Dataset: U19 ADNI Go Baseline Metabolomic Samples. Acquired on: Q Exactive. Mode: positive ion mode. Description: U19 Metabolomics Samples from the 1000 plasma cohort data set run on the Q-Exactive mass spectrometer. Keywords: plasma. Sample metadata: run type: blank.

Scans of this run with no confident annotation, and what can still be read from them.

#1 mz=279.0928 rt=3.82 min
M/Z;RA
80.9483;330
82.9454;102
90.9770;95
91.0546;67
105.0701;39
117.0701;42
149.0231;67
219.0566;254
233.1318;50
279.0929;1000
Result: Best ion formula, uncertain: C18H16OP+.

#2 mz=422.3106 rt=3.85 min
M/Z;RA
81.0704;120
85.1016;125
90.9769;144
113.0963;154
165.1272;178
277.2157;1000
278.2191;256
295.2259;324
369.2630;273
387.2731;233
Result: A weak lead: MG 18:1;O3, C21H40O7, [M+NH4]+. Confidence 0.50.
Peaks:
- 81.0704 C6H9+
- 85.1016 C6H13+
- 113.0963 C7H13O+
- 165.1272 C11H17O+
- 277.2157 C18H29O2+
- 369.2630 C21H37O5+ (loss of 2 H2O + NH3)

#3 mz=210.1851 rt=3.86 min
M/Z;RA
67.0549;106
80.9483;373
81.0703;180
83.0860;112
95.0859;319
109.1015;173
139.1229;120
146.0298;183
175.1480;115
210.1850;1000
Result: Best ion formula, uncertain: C13H24NO+. Confidence 0.65.
Peaks:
- 67.0549 C5H7+
- 81.0703 C6H9+
- 83.0860 C6H11+
- 95.0859 C7H11+
- 109.1015 C8H13+
- 175.1480 C13H19+ (loss of H2O + NH3)
- 210.1850 precursor

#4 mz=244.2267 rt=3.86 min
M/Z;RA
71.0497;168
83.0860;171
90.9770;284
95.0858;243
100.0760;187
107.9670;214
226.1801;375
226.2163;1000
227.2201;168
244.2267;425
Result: C14H30NO2+; most likely C14H29NO2 as [M+H]+. No structure assigned. Confidence 0.72.
Peaks:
- 71.0497 C4H7O+
- 83.0860 C6H11+
- 95.0858 C7H11+
- 100.0760 C5H10NO+
- 226.2163 C14H28NO+ (loss of H2O)
- 244.2267 precursor

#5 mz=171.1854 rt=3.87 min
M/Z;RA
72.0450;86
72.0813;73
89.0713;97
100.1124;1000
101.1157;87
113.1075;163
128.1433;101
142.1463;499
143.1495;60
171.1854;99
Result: C10H23N2+; most likely C10H22N2 as [M+H]+. No structure assigned. Confidence 0.89.
Structure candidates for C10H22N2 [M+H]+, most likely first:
- N,N,N',N'-tetraethylethene-1,2-diamine, CCN(C=CN(CC)CC)CC, p=0.17
- not listed, p=0.83
Peaks:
- 72.0813 C4H10N+ (loss of C6H13N)
- 100.1124 C6H14N+ (loss of C4H9N)
- 113.1075 C6H13N2+ (loss of C4H10)
- 128.1433 C8H18N+ (loss of C2H5N)
- 171.1854 precursor

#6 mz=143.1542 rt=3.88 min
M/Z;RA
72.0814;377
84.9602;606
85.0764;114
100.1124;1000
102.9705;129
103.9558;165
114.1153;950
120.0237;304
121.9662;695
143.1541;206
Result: C8H19N2+; most likely C8H18N2 as [M+H]+. No structure assigned. Confidence 0.73.
Peaks:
- 72.0814 C4H10N+ (loss of C4H9N)
- 85.0764 C4H9N2+ (loss of C4H10)
- 100.1124 C6H14N+ (loss of C2H5N)
- 143.1541 precursor

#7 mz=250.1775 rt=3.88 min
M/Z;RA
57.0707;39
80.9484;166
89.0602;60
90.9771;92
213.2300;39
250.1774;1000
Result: Composition C13H25NNaO2+; not identified further. This ion alone may not settle the call.

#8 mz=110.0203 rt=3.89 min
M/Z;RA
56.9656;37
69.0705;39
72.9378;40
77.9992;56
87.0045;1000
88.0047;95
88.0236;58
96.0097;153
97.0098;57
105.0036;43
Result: Reads as magnesium adduct ion (MgC2H4N3O+). A better scan would help confirm this. Confidence 0.89.
